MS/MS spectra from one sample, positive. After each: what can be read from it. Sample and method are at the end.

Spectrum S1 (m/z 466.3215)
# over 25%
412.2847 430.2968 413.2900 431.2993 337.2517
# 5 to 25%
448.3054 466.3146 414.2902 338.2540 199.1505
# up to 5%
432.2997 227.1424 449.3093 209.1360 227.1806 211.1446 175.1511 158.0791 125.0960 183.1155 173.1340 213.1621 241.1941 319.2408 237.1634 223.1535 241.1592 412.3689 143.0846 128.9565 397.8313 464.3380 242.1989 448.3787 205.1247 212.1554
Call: Likely glycocholic acid, CC(CCC(=O)NCC(=O)O)C1CCC2C3C(O)CC4CC(O)CCC4(C)C3CC(O)C12C (C26H43NO6, [M+H]+). Class: Steroids and steroid derivatives. RT 193 s.
Ranked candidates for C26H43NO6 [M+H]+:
glycocholic acid, CC(CCC(=O)NCC(=O)O)C1CCC2C3C(O)CC4CC(O)CCC4(C)C3CC(O)C12C 0.89
something else 0.11
Peaks:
m/z 466.3146 precursor
m/z 448.3054 C26H42NO5+ loss of H2O
m/z 430.2968 C26H40NO4+ loss of 2 H2O
m/z 412.2847 C26H38NO3+ loss of 3 H2O
m/z 337.2517 C24H33O+
m/z 227.1424 C16H19O+

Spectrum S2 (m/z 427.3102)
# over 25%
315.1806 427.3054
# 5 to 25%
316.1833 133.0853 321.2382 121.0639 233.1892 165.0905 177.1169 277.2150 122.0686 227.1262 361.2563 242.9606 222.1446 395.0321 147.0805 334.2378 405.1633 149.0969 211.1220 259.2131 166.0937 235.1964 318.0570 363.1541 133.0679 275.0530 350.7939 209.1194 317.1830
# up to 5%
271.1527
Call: Tentatively CC(C)(C)CC(C)(C)c1ccc(OCCOCCOCCOCCOCCO)cc1 or a related isomer (C24H42O6, [M+H]+). RT 371 s.
Ranked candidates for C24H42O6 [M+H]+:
CC(C)(C)CC(C)(C)c1ccc(OCCOCCOCCOCCOCCO)cc1 0.41
something else 0.59
Peaks:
m/z 427.3054 precursor
m/z 361.2563 C19H37O6+ loss of C5H6
m/z 315.1806 C16H27O6+
m/z 277.2150 C18H29O2+
m/z 271.1527 C14H23O5+
m/z 233.1892 C16H25O+
m/z 227.1262 C12H19O4+
m/z 209.1194 C12H17O3+
m/z 165.0905 C10H13O2+
m/z 149.0969 C10H13O+
m/z 147.0805 C10H11O+
m/z 121.0639 C8H9O+

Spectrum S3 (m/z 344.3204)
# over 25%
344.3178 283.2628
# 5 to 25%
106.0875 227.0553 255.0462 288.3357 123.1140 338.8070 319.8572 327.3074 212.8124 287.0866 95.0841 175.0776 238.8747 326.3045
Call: Best ion formula, uncertain: C20H42NO3+. This scan alone may not settle the call. RT 434 s.

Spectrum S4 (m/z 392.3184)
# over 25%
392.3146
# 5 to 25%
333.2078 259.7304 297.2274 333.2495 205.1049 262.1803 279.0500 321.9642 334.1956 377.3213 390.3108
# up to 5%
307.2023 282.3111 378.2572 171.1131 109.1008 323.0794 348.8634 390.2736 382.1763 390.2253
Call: Best ion formula, uncertain: C24H42NO3+. This scan alone may not settle the call. RT 453 s.

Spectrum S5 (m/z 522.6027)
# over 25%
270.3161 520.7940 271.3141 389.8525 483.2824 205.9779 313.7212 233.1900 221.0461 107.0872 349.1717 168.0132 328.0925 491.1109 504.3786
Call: Best ion formula, uncertain: C36H76N+. This scan alone may not settle the call. RT 459 s.

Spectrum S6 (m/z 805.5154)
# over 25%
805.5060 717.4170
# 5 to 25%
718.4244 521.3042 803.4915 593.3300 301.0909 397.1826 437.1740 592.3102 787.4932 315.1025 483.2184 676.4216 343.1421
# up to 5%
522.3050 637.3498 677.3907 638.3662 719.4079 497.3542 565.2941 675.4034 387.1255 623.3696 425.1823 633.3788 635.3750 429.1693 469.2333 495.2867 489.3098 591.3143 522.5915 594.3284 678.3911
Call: Best ion formula, uncertain: C43H74NaO12+. This scan alone may not settle the call. RT 576 s.
Peaks:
m/z 805.5060 precursor
m/z 787.4932 C43H72NaO11+ loss of H2O
m/z 717.4170 C38H62NaO11+ loss of C5H12O
m/z 677.3907 C35H58NaO11+
m/z 675.4034 C36H60NaO10+
m/z 637.3498 C32H54NaO11+
m/z 623.3696 C32H56NaO10+
m/z 591.3143 C30H48NaO10+
m/z 521.3042 C27H46NaO8+
m/z 497.3542 C30H50NaO4+
m/z 495.2867 C25H44NaO8+
m/z 489.3098 C25H45O9+

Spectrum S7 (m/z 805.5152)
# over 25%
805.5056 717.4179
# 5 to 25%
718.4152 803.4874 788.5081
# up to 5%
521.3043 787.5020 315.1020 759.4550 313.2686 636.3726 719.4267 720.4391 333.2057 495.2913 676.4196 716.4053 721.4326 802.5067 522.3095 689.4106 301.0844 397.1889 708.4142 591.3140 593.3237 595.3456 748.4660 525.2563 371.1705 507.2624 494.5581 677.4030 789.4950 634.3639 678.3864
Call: Best ion formula, uncertain: C43H74NaO12+. This scan alone may not settle the call. RT 578 s.
Peaks:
m/z 805.5056 precursor
m/z 787.5020 C43H72NaO11+ loss of H2O
m/z 719.4267 C38H64NaO11+ loss of C5H10O
m/z 717.4179 C38H62NaO11+ loss of C5H12O
m/z 593.3237 C30H50NaO10+
m/z 591.3140 C30H48NaO10+
m/z 521.3043 C27H46NaO8+
m/z 507.2624 C27H39O9+

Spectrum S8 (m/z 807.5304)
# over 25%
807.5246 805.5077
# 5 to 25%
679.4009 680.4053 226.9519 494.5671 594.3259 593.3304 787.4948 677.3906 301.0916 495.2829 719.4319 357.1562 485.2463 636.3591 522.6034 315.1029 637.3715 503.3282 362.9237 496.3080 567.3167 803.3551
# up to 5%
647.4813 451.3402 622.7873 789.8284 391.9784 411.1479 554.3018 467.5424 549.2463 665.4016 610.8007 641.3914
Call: Best ion formula, uncertain: C44H81KO8P+. Another ion of the same compound would help confirm this. RT 608 s.

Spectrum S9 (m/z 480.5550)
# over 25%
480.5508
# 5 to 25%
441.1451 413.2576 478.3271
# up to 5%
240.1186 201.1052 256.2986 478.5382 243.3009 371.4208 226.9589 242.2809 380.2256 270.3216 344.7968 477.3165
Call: Best ion formula, uncertain: C33H70N+. This scan alone may not settle the call. RT 624 s.

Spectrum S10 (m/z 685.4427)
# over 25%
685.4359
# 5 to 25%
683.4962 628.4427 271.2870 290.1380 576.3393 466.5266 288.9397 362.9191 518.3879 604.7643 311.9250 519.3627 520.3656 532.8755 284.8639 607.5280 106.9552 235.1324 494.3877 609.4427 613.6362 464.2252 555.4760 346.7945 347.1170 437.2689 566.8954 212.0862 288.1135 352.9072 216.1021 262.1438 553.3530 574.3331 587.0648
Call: Best ion formula, uncertain: C42H63NaO4P+. Another ion of the same compound would help confirm this. RT 664 s.

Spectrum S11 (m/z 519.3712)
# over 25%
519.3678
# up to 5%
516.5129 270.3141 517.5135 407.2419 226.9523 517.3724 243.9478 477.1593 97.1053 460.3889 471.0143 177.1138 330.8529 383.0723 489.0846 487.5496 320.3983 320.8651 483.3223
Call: Best ion formula, uncertain: C29H52NaO6+. This scan alone may not settle the call. RT 670 s.

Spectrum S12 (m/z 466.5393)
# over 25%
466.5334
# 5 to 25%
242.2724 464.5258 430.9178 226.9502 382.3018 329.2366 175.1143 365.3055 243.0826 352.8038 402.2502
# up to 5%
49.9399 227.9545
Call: Best ion formula, uncertain: C32H68N+. This scan alone may not settle the call. RT 678 s.

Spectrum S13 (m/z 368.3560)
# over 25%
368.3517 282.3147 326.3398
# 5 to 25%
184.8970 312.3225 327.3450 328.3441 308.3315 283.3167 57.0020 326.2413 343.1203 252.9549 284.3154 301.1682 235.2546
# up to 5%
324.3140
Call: Best ion formula, uncertain: C23H46NO2+. RT 683 s.
Peaks:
m/z 368.3517 precursor
m/z 326.3398 C21H44NO+ loss of C2H2O
m/z 312.3225 C20H42NO+ loss of C3H4O
m/z 308.3315 C21H42N+ loss of C2H4O2
m/z 282.3147 C19H40N+ loss of C4H6O2

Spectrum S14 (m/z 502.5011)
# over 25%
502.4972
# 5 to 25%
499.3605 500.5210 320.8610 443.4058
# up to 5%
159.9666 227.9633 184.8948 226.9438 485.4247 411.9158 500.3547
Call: Best ion formula, uncertain: C32H65NNaO+. Another ion of the same compound would help confirm this. RT 742 s.

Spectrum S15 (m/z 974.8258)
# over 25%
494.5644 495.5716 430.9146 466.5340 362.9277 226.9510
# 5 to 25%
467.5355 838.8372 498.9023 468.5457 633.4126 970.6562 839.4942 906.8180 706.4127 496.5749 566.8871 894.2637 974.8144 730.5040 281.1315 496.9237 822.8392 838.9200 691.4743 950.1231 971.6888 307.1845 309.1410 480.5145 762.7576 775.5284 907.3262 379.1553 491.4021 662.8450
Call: Best ion formula, uncertain: C63H108NO6+. This scan alone may not settle the call. Some main peaks are unassigned, so the spectrum may be mixed. RT 744 s.

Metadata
Source: Cyanobacteria
MS platform: maXis
Preparation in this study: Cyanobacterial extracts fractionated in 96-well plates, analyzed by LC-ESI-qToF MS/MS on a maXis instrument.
Method: LC-ESI-qToF MS/MS, maXis
Dataset: Cyanobacteria
